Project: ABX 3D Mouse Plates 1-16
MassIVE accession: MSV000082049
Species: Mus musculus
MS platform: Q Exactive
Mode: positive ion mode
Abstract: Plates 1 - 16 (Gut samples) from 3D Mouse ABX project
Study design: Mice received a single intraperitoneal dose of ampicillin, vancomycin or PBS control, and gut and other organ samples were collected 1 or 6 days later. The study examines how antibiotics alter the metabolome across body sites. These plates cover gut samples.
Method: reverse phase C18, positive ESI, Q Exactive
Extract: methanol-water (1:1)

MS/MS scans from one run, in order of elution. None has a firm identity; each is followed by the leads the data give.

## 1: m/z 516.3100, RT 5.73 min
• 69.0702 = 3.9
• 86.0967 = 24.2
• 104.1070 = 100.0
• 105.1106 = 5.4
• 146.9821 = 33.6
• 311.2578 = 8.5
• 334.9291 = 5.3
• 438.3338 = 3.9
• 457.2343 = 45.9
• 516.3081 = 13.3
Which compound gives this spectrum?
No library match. No formula scored well. Small ions: 104.1070 C5H14NO+, 86.0967 C5H12N+.

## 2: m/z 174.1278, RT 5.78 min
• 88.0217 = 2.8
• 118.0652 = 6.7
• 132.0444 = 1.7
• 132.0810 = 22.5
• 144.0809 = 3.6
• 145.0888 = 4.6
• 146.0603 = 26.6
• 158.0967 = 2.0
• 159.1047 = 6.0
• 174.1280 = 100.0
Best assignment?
[M+H]+ of C12H15N; best candidate, uncertain: 2,2,4-Trimethyl-1,2-dihydroquinoline, CC1=CC(C)(C)Nc2ccccc21.
Ranked candidates for C12H15N [M+H]+: 2,2,4-Trimethyl-1,2-dihydroquinoline, CC1=CC(C)(C)Nc2ccccc21: 52%; other: 48%
Peaks: m/z 118.0652 C8H8N+ (C4H8 lost); m/z 132.0810 C9H10N+ (C3H6 lost); m/z 144.0809 C10H10N+ (C2H6 lost); m/z 145.0888 C10H11N+•; m/z 158.0967 C11H12N+ (CH4 lost); m/z 159.1047 C11H13N+•; m/z 174.1280 precursor

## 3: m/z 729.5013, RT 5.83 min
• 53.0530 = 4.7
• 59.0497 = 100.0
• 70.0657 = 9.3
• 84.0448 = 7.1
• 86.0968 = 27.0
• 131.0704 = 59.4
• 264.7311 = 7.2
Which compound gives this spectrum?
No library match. No formula scored well. Small ions: 131.0704 C6H11O3+, 86.0968 C5H12N+, 84.0448 C4H6NO+, 70.0657 C4H8N+, 59.0497 C3H7O+.

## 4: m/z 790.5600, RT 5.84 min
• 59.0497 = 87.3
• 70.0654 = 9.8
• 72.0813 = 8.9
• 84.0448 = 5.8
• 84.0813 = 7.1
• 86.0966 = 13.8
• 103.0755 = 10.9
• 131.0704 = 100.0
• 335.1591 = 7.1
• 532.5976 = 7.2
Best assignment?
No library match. No formula scored well. Small ions: 131.0704 C6H11O3+, 103.0755 C5H11O2+, 86.0966 C5H12N+, 84.0813 C5H10N+, 84.0448 C4H6NO+, 72.0813 C4H10N+, 70.0654 C4H8N+, 59.0497 C3H7O+.

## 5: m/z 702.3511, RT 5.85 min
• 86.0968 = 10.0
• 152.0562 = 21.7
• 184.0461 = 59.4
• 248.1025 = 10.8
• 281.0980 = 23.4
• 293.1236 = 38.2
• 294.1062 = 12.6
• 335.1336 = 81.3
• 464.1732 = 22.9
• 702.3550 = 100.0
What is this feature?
Ion C33H53N5NaO8S+, likely [M+Na]+ of C33H53N5O8S; structure open. This scan alone may not settle the call.
Peaks: m/z 86.0968 C5H12N+; m/z 702.3550 precursor

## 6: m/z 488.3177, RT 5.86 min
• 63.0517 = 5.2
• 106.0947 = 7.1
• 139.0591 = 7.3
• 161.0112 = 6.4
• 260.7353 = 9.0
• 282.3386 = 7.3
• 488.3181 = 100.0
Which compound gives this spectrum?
Best ion formula, uncertain: C27H47NNaO3S+. Another ion of the same compound would help confirm this.

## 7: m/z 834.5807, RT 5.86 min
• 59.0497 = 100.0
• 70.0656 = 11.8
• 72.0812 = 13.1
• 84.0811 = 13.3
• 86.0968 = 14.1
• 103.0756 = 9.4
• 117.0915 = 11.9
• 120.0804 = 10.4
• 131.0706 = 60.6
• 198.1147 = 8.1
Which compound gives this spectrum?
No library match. No formula scored well. Small ions: 131.0706 C6H11O3+, 120.0804 C8H10N+, 117.0915 C6H13O2+, 103.0756 C5H11O2+, 86.0968 C5H12N+, 84.0811 C5H10N+, 72.0812 C4H10N+, 70.0656 C4H8N+, 59.0497 C3H7O+.

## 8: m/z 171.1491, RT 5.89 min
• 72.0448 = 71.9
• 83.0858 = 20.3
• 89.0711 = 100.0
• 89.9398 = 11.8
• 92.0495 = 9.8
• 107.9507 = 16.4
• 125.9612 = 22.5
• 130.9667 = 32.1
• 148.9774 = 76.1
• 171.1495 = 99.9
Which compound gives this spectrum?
[M+H]+ of C9H18N2O; a weak lead is 3-Cyclohexyl-1,1-dimethylurea, CN(C)C(=O)NC1CCCCC1 or something close to it.
Ranked candidates for C9H18N2O [M+H]+: 3-Cyclohexyl-1,1-dimethylurea, CN(C)C(=O)NC1CCCCC1: 35%; other: 65%
Peaks: m/z 72.0448 C3H6NO+ (C6H13N lost); m/z 83.0858 C6H11+ (C3H8N2O lost); m/z 89.0711 C3H9N2O+ (C6H10 lost); m/z 92.0495 C6H6N+ (C3H13NO lost); m/z 171.1495 precursor

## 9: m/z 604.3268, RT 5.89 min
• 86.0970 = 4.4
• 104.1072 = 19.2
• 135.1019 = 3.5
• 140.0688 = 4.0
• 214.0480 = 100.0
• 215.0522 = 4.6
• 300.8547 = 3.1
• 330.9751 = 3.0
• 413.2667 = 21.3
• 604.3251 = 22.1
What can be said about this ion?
Ion C34H47NNaO7+, likely [M+Na]+ of C34H47NO7; structure open.
Ranked candidates for C34H47NO7 [M+Na]+: CC(CCC(=O)O)C1CCC2C3C(O)CC4CC(OC(=O)CC5C(=O)Nc6ccccc65)CCC4(C)C3CC(O)C12C (in silico): 17%; other: 83%
Peaks: m/z 86.0970 C5H12N+; m/z 104.1072 C5H14NO+; m/z 214.0480 C10H9NNaO3+; m/z 413.2667 C24H38NaO4+; m/z 604.3251 precursor

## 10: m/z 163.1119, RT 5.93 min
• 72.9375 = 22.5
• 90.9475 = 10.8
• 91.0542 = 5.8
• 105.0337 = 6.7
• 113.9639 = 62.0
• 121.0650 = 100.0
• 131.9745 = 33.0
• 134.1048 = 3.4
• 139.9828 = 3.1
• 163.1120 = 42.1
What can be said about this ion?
Best ion formula, uncertain: C11H15O+.

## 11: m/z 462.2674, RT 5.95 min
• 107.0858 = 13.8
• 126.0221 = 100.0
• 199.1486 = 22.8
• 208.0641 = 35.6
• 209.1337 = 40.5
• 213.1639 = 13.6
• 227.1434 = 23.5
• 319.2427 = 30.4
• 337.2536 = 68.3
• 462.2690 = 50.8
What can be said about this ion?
Best ion formula, uncertain: C26H40NO4S+.
Peaks: m/z 107.0858 C8H11+; m/z 126.0221 C2H8NO3S+; m/z 199.1486 C15H19+; m/z 208.0641 C7H14NO4S+; m/z 209.1337 C16H17+; m/z 213.1639 C16H21+; m/z 227.1434 C16H19O+; m/z 319.2427 C24H31+; m/z 337.2536 C24H33O+; m/z 462.2690 precursor

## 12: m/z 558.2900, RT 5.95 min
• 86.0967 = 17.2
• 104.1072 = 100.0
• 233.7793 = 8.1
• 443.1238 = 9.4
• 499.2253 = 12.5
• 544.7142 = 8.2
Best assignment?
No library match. Candidate ion formulas, none certain: C27H44NO11+ (53% of fragment height). Small ions: 104.1072 C5H14NO+, 86.0967 C5H12N+.

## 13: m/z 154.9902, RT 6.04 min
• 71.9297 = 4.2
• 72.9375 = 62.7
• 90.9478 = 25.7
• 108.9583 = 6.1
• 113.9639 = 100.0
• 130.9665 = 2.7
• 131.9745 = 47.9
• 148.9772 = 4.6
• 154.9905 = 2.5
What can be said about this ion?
Likely inorganic or metal-containing ion.

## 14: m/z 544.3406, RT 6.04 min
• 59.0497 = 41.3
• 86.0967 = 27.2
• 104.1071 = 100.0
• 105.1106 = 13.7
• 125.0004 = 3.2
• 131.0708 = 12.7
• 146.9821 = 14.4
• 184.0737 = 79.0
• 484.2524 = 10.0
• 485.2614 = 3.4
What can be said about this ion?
Tentatively the lipid LPC 20:4 (C28H50NO7P, [M+H]+).
Peaks: m/z 59.0497 C3H7O+; m/z 86.0967 C5H12N+; m/z 104.1071 C5H14NO+; m/z 131.0708 C6H11O3+; m/z 184.0737 C5H15NO4P+

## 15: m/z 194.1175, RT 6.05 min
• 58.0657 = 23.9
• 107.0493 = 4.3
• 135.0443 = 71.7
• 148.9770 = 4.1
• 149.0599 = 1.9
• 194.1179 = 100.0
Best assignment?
[M]+ of C11H16NO2; best candidate, uncertain: (4-carboxyphenyl)methyl-trimethylazanium, C[N+](C)(C)Cc1ccc(C(=O)O)cc1.
Ranked candidates for C11H16NO2 [M]+: (4-carboxyphenyl)methyl-trimethylazanium, C[N+](C)(C)Cc1ccc(C(=O)O)cc1: 58%; (3-carboxyphenyl)methyl-trimethylazanium, C[N+](C)(C)Cc1cccc(C(=O)O)c1: 6%; other: 36%
Peaks: m/z 58.0657 C3H8N+; m/z 107.0493 C7H7O+ (C4H9NO lost); m/z 135.0443 C8H7O2+ (C3H9N lost); m/z 194.1179 precursor

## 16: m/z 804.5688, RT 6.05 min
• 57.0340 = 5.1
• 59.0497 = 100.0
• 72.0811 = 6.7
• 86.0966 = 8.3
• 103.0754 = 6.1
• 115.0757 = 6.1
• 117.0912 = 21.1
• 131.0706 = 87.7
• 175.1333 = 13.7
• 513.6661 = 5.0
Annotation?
Best ion formula, uncertain: C39H82NO15+.
Ranked candidates for C39H78O15 [M+NH4]+: CC(O)COC(C)COC(C)COC(C)COC(C)COC(C)COC(C)COC(C)COC(C)COC(C)COC(C)COC(C)COC(C)C(=O)O (in silico): 11%; CC(O)COC(C)COC(C)COC(C)COC(C)COC(C)COC(C)COC(C)COC(C)COC(C)COC(C)COC(C)COCCC(=O)O: 6%; other: 83%
Peaks: m/z 57.0340 C3H5O+; m/z 59.0497 C3H7O+; m/z 103.0754 C5H11O2+; m/z 115.0757 C6H11O2+; m/z 117.0912 C6H13O2+; m/z 131.0706 C6H11O3+; m/z 175.1333 C9H19O3+

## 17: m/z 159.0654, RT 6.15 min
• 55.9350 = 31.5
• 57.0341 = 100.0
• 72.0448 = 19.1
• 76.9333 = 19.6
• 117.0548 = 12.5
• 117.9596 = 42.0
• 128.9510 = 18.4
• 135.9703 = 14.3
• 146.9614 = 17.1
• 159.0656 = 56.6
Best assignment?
Ion C7H11O4+, likely [M+H]+ of C7H10O4; structure open.

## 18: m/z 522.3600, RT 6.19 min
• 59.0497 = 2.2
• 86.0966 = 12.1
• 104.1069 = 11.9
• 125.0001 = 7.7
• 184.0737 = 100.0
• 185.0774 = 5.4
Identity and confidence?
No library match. No formula scored well. Small ions: 104.1069 C5H14NO+, 86.0966 C5H12N+.

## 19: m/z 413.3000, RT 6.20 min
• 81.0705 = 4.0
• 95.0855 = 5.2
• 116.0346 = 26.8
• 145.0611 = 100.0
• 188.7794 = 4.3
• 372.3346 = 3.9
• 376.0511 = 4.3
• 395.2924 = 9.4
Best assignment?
Best ion formula, uncertain: C22H41N2O5+. Likely class: Carboxylic acids and derivatives. This scan alone may not settle the call.
Peaks: m/z 81.0705 C6H9+; m/z 95.0855 C7H11+; m/z 116.0346 C4H6NO3+; m/z 145.0611 C5H9N2O3+; m/z 395.2924 C22H39N2O4+ (H2O lost)

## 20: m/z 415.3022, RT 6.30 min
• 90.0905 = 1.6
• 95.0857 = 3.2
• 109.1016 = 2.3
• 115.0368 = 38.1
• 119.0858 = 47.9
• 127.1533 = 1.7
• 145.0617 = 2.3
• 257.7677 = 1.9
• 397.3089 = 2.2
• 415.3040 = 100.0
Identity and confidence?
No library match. No formula scored well. Small ions: 119.0858 C9H11+, 95.0857 C7H11+.

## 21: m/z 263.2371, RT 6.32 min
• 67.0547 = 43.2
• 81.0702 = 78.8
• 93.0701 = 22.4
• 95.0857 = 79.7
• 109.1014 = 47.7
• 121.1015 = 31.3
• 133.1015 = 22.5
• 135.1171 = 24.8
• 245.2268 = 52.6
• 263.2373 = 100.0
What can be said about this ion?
Composition C18H31O+; not identified further.
Peaks: m/z 67.0547 C5H7+; m/z 81.0702 C6H9+; m/z 93.0701 C7H9+; m/z 95.0857 C7H11+; m/z 109.1014 C8H13+; m/z 121.1015 C9H13+; m/z 133.1015 C10H13+; m/z 135.1171 C10H15+; m/z 245.2268 C18H29+ (H2O lost); m/z 263.2373 precursor

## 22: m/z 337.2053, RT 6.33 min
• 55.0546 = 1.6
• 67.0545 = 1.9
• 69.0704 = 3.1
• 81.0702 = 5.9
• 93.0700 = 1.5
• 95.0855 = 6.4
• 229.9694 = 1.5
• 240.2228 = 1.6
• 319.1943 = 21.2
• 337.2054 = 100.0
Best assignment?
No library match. Candidate ion formulas, none certain: C19H30ClN2O+ (80% of fragment height). Neutral losses: H2O to 319.1943. Small ions: 95.0855 C7H11+, 93.0700 C7H9+, 81.0702 C6H9+, 69.0704 C5H9+, 67.0545 C5H7+, 55.0546 C4H7+.

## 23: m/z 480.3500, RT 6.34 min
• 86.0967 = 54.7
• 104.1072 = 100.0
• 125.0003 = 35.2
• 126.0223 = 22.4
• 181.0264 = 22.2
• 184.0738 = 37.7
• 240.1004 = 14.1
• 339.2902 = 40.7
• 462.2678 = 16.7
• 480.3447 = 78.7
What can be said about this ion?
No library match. No formula scored well. Small ions: 104.1072 C5H14NO+, 86.0967 C5H12N+.

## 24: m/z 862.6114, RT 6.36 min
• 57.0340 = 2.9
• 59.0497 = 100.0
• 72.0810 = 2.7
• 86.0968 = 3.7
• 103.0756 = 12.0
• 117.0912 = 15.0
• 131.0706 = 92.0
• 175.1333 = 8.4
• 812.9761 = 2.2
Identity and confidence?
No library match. No formula scored well. Small ions: 131.0706 C6H11O3+, 117.0912 C6H13O2+, 103.0756 C5H11O2+, 59.0497 C3H7O+.

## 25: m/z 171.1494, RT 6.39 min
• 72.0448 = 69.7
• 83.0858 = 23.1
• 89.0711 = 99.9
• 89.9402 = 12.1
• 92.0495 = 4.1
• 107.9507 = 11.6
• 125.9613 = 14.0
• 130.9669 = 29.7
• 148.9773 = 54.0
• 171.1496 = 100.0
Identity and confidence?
[M+H]+ of C9H18N2O; a weak lead is 3-Cyclohexyl-1,1-dimethylurea, CN(C)C(=O)NC1CCCCC1 or something close to it.
Ranked candidates for C9H18N2O [M+H]+: 3-Cyclohexyl-1,1-dimethylurea, CN(C)C(=O)NC1CCCCC1: 35%; other: 65%
Peaks: m/z 72.0448 C3H6NO+ (C6H13N lost); m/z 83.0858 C6H11+ (C3H8N2O lost); m/z 89.0711 C3H9N2O+ (C6H10 lost); m/z 92.0495 C6H6N+ (C3H13NO lost); m/z 171.1496 precursor

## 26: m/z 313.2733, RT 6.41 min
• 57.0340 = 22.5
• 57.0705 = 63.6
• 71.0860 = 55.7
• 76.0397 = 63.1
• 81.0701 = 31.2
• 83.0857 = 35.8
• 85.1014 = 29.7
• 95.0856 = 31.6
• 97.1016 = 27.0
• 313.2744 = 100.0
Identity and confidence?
Likely the lipid MG 16:0 (C19H38O4, [M+H-H2O]+).
Peaks: m/z 57.0340 C3H5O+; m/z 57.0705 C4H9+; m/z 71.0860 C5H11+; m/z 81.0701 C6H9+; m/z 83.0857 C6H11+; m/z 85.1014 C6H13+; m/z 95.0856 C7H11+; m/z 97.1016 C7H13+; m/z 313.2744 precursor

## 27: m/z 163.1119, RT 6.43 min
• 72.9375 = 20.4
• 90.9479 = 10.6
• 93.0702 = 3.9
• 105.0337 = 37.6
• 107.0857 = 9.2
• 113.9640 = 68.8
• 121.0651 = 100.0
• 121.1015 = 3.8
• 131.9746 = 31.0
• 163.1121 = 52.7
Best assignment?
Best ion formula, uncertain: C11H15O+.
Ranked candidates for C11H14O [M+H]+: 4'-Isopropylacetophenone, CC(=O)c1ccc(C(C)C)cc1: 34%; other: 66%
Peaks: m/z 105.0337 C7H5O+ (C4H10 lost); m/z 107.0857 C8H11+ (C3H4O lost); m/z 121.0651 C8H9O+ (C3H6 lost); m/z 163.1121 precursor

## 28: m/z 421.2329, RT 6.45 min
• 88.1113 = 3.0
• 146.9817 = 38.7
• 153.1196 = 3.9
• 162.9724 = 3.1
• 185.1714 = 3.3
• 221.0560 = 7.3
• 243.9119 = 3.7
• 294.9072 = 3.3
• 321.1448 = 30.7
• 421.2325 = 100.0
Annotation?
[M+Na]+ of C18H39O7P, probably Tri(butoxyethyl)phosphate, CCCCOCCOP(=O)(OCCOCCCC)OCCOCCCC. Likely class: Organic phosphoric acids and derivatives.
Ranked candidates for C18H39O7P [M+Na]+: Tri(butoxyethyl)phosphate, CCCCOCCOP(=O)(OCCOCCCC)OCCOCCCC: 87%; tris[2-(2-methylpropoxy)ethyl] phosphate, CC(C)COCCOP(=O)(OCCOCC(C)C)OCCOCC(C)C: 4%; other: 9%
Peaks: m/z 146.9817 C2H5NaO4P+; m/z 221.0560 C6H15NaO5P+; m/z 321.1448 C12H27NaO6P+; m/z 421.2325 precursor

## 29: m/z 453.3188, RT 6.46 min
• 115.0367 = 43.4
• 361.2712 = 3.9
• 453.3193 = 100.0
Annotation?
Ion C24H46NaO6+, likely [M+Na]+ of C24H46O6; structure open.
Peaks: m/z 115.0367 C3H8NaO3+; m/z 361.2712 C21H38NaO3+ (C3H8O3 lost); m/z 453.3193 precursor

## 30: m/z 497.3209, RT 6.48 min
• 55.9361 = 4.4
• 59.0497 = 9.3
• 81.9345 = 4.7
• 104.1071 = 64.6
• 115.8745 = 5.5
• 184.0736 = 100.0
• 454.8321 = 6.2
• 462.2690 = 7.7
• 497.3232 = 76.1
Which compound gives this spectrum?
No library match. No formula scored well. Small ions: 104.1071 C5H14NO+, 59.0497 C3H7O+.

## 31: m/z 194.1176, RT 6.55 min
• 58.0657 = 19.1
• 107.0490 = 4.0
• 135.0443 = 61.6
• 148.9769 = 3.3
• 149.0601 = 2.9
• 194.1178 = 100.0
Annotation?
[M]+ of C11H16NO2; best candidate, uncertain: (4-carboxyphenyl)methyl-trimethylazanium, C[N+](C)(C)Cc1ccc(C(=O)O)cc1.
Ranked candidates for C11H16NO2 [M]+: (4-carboxyphenyl)methyl-trimethylazanium, C[N+](C)(C)Cc1ccc(C(=O)O)cc1: 57%; (3-carboxyphenyl)methyl-trimethylazanium, C[N+](C)(C)Cc1cccc(C(=O)O)c1: 6%; other: 37%
Peaks: m/z 58.0657 C3H8N+; m/z 107.0490 C7H7O+ (C4H9NO lost); m/z 135.0443 C8H7O2+ (C3H9N lost); m/z 149.0601 C9H9O2+ (C2H7N lost); m/z 194.1178 precursor

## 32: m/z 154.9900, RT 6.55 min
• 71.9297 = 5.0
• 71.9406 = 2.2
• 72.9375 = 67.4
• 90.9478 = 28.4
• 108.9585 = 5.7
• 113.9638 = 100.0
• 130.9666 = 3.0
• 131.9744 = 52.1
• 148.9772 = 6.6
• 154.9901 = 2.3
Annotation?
Likely inorganic or metal-containing ion.

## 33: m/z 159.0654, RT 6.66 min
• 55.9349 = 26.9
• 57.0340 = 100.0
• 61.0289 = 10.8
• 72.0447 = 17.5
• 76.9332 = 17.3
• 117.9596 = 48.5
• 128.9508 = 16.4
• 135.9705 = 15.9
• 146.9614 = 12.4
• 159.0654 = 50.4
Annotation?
Ion C7H11O4+, likely [M+H]+ of C7H10O4; structure open.

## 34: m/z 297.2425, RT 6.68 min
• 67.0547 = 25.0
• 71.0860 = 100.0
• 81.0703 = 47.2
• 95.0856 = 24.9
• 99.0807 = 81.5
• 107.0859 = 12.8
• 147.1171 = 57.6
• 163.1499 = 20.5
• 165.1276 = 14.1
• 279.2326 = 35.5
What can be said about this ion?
Tentatively the lipid FA 18:2;O (C18H32O3, [M+H]+).
Peaks: m/z 67.0547 C5H7+; m/z 71.0860 C5H11+; m/z 81.0703 C6H9+; m/z 95.0856 C7H11+; m/z 99.0807 C6H11O+; m/z 107.0859 C8H11+; m/z 147.1171 C11H15+; m/z 165.1276 C11H17O+; m/z 279.2326 C18H31O2+ (H2O lost)
